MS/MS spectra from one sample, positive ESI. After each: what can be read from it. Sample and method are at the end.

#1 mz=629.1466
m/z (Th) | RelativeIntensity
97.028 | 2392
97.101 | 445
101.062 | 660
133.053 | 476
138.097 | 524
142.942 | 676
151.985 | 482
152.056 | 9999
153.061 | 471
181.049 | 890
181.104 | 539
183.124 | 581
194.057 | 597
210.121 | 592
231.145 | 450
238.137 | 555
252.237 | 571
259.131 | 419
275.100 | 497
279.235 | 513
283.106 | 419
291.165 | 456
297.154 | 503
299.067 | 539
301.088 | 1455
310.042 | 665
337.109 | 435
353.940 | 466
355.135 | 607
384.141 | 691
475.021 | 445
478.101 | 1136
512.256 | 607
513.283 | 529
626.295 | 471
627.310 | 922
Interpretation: Best ion formula, uncertain: C20H26N10O12P+. RT = 1139 s.
Possible structures for C20H25N10O12P [M+H]+ (probability): Nc1nc2c(ncn2C2OC(COP(=O)(O)OC3C(CO)OC(n4cnc5c(=O)[nH]c(N)nc54)C3O)C(O)C2O)c(=O)[nH]1, p=0.38; Nc1nc2c(ncn2C2OC(COP(=O)(O)OC3C(O)C(CO)OC3n3cnc4c(=O)[nH]c(N)nc43)C(O)C2O)c(=O)[nH]1, p=0.07; Nc1nc2c(ncn2C2OC(COP(=O)(O)OCC3OC(n4cnc5c(=O)[nH]c(N)nc54)C(O)C3O)C(O)C2O)c(=O)[nH]1, p=0.03; other, p=0.52
Annotated peaks: 97.028: C5H5O2+; 97.101: C7H13+

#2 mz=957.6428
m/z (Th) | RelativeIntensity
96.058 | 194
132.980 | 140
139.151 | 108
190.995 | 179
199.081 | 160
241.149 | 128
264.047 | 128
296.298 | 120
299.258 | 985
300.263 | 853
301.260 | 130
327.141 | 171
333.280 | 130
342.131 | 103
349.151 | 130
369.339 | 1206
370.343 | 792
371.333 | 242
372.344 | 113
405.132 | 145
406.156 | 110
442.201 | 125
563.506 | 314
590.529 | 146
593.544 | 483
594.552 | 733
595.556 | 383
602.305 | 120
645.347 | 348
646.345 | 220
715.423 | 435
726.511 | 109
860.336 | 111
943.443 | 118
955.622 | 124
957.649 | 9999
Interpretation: Tentatively the lipid PI 43:4 (C52H93O13P, [M+H]+). RT = 1147 s.
Annotated peaks: 190.995: C2H8O8P+; 199.081: C6H15O7+; 299.258: C18H35O3+; 333.280: C22H37O2+; 349.151: C15H25O9+; 369.339: C23H45O3+; 371.333: C26H43O+; 563.506: C36H67O4+; 957.649: precursor

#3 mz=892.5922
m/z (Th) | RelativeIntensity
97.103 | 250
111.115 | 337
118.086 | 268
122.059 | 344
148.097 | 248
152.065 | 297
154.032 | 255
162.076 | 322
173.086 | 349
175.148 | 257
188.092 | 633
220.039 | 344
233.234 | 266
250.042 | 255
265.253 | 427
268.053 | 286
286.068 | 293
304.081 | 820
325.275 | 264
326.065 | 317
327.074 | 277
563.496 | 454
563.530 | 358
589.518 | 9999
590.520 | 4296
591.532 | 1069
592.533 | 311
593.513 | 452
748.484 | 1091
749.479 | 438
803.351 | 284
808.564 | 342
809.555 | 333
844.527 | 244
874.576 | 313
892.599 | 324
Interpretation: Tentatively the lipid PI 37:3 (C46H83O13P, [M+NH4]+). RT = 1151 s.
Annotated peaks: 188.092: C8H14NO4+; 265.253: C18H33O+; 593.513: C37H69O5+; 892.599: precursor

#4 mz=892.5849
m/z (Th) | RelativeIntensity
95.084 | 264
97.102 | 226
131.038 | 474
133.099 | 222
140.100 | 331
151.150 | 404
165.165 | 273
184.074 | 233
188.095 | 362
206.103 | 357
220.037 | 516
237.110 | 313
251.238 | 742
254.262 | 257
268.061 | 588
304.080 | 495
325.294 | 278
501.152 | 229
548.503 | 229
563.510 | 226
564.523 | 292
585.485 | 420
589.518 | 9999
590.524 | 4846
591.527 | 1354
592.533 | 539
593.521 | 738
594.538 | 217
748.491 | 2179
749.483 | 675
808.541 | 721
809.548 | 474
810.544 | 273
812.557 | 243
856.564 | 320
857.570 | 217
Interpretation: Best ion formula, uncertain: C46H87NO13P+. RT = 1156 s.
Annotated peaks: 151.150: C11H19+; 251.238: C17H31O+; 585.485: C38H65O4+; 590.524: C34H73NO4P+; 592.533: C37H70NO4+; 593.521: C34H74O5P+

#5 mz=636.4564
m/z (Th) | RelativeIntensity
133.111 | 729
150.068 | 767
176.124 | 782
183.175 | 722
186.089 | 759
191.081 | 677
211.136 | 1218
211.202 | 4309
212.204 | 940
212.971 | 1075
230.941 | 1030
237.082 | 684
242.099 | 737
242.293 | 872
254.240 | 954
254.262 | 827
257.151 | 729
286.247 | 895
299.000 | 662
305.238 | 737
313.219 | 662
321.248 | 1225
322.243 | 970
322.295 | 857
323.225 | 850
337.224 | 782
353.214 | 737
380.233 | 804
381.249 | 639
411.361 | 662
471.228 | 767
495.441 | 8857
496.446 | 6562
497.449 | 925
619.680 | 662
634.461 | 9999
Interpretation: Best ion formula, uncertain: C33H67NO8P+. Likely class: Glycerophospholipids. RT = 1162 s.
Annotated peaks: 183.175: C12H23O+; 186.089: C5H17NO4P+; 191.081: C8H16O3P+; 313.219: C21H29O2+; 495.441: C31H59O4+

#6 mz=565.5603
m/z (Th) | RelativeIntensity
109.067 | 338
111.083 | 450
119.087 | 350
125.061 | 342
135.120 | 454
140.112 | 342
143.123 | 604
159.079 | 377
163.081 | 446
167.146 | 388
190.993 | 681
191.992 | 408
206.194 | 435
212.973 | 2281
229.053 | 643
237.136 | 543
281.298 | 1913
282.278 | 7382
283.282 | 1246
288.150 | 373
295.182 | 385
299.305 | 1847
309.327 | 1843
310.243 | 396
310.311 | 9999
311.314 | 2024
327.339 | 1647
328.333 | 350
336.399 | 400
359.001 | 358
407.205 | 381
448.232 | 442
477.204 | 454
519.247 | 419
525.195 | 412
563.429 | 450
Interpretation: Likely N-[2-(hexadecanoylamino)ethyl]octadecanamide, CCCCCCCCCCCCCCCCCC(=O)NCCNC(=O)CCCCCCCCCCCCCCC or a close isomer (C36H72N2O2, [M+H]+). Likely class: Fatty Acyls. A better scan would help confirm this. RT = 1177 s.
Possible structures for C36H72N2O2 [M+H]+ (probability): N-[2-(hexadecanoylamino)ethyl]octadecanamide, CCCCCCCCCCCCCCCCCC(=O)NCCNC(=O)CCCCCCCCCCCCCCC, p=0.73; other, p=0.27
Annotated peaks: 281.298: C18H37N2+; 282.278: C18H36NO+; 299.305: C18H39N2O+; 309.327: C20H41N2+; 310.311: C20H40NO+; 327.339: C20H43N2O+

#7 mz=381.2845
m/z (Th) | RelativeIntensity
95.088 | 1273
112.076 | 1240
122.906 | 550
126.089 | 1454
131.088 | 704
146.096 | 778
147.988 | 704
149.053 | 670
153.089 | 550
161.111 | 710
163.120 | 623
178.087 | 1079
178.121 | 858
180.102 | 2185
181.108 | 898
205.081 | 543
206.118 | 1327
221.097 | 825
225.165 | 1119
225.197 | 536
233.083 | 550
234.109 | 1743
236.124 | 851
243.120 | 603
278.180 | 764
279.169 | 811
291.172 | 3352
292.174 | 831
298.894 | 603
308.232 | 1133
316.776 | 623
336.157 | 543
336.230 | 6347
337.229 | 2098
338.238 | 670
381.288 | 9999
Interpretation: Best ion formula, uncertain: C20H37N4O3+. A better scan would help confirm this. RT = 1178 s.
Annotated peaks: 112.076: C6H10NO+; 146.096: C10H12N+; 178.087: C10H12NO2+; 180.102: C10H14NO2+; 181.108: C8H13N4O+; 206.118: C12H16NO2+; 225.165: C17H21+; 225.197: C13H25N2O+; 279.169: C15H23N2O3+; 308.232: C17H30N3O2+ (loss of C3H7NO); 336.230: C18H30N3O3+ (loss of C2H7N); 381.288: precursor

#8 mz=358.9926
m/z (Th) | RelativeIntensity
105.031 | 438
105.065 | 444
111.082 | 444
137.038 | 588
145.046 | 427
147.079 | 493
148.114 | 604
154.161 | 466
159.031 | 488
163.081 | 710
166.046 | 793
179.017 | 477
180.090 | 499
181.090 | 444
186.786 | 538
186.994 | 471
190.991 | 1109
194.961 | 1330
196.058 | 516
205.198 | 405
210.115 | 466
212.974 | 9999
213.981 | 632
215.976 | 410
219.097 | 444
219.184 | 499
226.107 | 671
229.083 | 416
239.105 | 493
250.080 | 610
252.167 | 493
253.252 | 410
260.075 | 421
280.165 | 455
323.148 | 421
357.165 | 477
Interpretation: Likely inorganic or metal-containing ion. A better scan would help confirm this. RT = 1190 s

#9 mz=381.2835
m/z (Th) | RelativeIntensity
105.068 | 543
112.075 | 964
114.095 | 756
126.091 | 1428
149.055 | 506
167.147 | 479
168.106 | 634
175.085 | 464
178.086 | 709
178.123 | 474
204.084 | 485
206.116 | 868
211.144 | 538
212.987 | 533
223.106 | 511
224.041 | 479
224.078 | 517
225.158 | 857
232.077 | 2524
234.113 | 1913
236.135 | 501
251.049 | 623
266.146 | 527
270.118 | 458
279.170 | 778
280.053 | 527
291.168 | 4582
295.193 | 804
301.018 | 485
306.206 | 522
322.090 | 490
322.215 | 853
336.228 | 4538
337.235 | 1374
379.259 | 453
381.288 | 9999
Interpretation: Best ion formula, uncertain: C20H37N4O3+. A better scan would help confirm this. RT = 1193 s

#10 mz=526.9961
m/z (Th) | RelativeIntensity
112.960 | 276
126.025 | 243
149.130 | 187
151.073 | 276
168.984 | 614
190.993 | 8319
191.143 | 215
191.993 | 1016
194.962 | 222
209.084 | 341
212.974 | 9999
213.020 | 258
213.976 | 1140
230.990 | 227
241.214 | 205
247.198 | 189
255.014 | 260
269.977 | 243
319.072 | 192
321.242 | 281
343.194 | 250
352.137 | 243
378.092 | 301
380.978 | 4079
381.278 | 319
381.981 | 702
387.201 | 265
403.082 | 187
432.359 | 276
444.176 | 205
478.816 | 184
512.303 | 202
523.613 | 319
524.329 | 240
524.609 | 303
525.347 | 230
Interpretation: Likely inorganic or metal-containing ion. RT = 1198 s

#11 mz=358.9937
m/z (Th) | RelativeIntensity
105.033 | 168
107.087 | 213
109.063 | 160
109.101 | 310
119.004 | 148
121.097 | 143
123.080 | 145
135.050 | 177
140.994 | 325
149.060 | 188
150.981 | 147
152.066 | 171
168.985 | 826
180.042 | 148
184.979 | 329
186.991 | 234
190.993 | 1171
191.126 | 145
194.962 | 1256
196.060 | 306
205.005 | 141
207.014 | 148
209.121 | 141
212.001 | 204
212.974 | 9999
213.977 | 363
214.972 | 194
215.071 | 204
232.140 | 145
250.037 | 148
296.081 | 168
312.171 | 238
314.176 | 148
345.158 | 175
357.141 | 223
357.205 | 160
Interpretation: Likely inorganic or metal-containing ion. RT = 1199 s

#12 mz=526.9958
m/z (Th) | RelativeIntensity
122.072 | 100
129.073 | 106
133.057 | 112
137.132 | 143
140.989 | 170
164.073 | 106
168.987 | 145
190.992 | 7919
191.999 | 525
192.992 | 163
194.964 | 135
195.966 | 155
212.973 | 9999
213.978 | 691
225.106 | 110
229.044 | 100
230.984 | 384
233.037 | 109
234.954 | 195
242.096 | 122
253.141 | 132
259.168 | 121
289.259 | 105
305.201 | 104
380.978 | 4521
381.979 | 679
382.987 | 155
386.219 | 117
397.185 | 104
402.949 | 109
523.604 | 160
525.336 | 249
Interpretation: Likely inorganic or metal-containing ion. RT = 1201 s

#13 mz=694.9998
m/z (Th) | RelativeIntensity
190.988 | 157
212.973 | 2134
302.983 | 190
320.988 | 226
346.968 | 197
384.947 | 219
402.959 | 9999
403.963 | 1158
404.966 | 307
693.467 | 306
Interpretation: Likely inorganic or metal-containing ion. RT = 1203 s

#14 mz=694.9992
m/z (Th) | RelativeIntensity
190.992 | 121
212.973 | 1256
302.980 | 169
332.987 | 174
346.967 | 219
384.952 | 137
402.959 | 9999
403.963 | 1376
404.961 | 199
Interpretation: Likely inorganic or metal-containing ion. RT = 1209 s

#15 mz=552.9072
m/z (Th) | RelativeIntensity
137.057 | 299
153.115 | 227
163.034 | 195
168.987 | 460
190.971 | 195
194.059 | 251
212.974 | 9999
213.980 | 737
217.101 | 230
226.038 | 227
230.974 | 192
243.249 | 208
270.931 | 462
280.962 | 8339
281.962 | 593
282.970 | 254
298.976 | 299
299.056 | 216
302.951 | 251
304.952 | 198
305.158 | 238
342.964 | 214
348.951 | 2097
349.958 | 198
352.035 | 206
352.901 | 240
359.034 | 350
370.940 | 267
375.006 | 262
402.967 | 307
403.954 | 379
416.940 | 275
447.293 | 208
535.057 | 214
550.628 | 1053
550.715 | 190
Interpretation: Likely inorganic or metal-containing ion. RT = 1218 s

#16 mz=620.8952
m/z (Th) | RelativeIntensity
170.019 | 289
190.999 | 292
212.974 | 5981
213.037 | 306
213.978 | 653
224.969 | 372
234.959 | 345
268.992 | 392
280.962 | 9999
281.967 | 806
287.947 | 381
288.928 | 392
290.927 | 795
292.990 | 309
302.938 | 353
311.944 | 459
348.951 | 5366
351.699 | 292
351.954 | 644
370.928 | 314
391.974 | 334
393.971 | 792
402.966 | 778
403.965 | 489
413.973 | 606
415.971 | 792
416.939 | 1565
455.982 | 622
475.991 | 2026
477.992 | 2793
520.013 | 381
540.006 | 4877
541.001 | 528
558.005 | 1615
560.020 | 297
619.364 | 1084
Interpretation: Likely inorganic or metal-containing ion. RT = 1220 s

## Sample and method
Species named by the depositors: Colostethus panamansis
Acquired on: maXis
Extract: ethyl acetate
Medium: R2A broth
Setting: ventral skin
Study: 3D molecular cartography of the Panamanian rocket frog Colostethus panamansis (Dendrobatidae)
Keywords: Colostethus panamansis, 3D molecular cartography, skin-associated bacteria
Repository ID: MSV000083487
